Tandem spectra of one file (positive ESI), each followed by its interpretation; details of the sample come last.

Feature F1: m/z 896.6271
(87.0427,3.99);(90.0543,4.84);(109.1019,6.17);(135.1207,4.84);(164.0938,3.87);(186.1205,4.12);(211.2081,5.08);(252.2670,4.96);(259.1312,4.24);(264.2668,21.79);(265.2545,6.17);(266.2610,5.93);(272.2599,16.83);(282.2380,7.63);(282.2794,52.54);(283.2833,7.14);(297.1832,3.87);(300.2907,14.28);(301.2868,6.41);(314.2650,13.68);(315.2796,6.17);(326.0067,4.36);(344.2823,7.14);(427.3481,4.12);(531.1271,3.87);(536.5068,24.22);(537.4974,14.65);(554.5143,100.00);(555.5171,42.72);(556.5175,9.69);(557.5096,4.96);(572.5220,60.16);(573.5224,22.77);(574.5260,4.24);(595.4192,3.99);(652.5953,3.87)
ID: Neutral losses: C12H20O10 to 572.5220. By mass alone: 109.1019 C8H13+. Formula: undetermined. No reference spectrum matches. It comes off at 6.7 min.

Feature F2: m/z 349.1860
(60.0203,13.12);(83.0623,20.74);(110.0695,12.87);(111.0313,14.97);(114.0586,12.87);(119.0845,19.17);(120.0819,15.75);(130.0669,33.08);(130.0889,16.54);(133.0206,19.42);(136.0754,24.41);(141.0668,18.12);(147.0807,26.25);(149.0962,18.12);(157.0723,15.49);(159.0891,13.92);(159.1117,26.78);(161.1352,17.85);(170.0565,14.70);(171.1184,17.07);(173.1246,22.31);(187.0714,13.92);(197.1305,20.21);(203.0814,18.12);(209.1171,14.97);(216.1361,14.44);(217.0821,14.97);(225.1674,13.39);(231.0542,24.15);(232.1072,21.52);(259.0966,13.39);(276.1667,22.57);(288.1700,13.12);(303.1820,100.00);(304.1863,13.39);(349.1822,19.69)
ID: Neutral losses: CH2O2 to 303.1820. By mass alone: 149.0962 C10H13O+. Formula: undetermined. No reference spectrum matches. It comes off at 1.8 min.

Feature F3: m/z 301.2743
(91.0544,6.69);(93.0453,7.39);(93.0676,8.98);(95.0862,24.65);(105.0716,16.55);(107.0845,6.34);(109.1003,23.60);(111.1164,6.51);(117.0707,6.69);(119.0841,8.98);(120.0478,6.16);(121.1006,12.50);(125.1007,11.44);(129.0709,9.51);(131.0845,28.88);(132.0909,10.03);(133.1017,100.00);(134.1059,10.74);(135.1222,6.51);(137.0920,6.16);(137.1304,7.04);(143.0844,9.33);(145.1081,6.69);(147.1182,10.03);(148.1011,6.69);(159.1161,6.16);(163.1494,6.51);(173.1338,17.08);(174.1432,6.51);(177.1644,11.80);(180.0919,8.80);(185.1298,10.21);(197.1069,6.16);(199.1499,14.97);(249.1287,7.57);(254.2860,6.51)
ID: Tentative composition C18H37O3+. This scan alone may not settle the call. It comes off at 4.5 min.

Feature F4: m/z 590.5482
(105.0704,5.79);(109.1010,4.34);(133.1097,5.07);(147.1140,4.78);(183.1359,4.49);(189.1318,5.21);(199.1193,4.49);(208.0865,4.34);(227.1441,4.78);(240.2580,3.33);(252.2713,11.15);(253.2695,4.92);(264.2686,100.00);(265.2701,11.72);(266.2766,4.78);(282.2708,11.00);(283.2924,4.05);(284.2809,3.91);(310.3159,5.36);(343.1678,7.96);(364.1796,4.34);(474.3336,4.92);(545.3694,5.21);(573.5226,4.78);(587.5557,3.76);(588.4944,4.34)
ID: Probably Cer 38:3;O2, C38H71NO3, as [M+H]+. (p = 0.76). It comes off at 7.1 min.

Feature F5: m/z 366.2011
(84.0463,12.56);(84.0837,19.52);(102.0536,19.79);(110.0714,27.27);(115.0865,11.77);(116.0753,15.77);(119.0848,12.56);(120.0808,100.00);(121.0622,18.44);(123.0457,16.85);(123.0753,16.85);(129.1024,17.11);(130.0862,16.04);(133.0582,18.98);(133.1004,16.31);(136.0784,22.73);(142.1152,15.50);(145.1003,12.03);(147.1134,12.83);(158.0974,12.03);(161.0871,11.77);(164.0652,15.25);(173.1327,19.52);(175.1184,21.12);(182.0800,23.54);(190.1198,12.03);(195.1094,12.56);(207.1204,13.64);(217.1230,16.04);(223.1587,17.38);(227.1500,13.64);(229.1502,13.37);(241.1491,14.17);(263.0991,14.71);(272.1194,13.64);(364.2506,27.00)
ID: Tentative composition C18H28N3O5+. It comes off at 1.8 min.

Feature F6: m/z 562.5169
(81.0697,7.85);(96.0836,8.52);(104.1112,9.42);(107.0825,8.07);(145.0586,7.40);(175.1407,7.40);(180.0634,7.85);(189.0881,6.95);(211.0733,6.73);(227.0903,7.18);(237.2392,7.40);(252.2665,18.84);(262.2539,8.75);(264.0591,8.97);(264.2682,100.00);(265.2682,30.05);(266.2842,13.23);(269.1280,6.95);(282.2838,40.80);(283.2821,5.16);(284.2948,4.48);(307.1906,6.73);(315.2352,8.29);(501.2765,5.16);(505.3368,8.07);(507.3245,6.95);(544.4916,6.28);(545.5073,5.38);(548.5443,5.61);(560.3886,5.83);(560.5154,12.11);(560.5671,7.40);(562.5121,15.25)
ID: Probably Cer 36:3;O2, C36H67NO3, as [M+H]+. (p = 0.80). It comes off at 6.6 min.

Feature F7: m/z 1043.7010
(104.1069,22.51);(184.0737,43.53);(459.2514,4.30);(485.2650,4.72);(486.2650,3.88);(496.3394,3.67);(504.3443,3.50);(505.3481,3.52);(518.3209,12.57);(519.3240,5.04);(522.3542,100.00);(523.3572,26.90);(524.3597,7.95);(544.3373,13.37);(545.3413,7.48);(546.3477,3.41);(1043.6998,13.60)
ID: Ion formula C52H105N2O14P2+; adduct and structure open. Much of the strong signal is not assigned to this ion. It comes off at 3.7 min.

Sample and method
Organism or sample type: Mus musculus
Acquired on: impact
Material: feces
Genotype: ApoE knockout
Data set: ApoE-Knockout Mice Hypoxia Antibiotics
Accession: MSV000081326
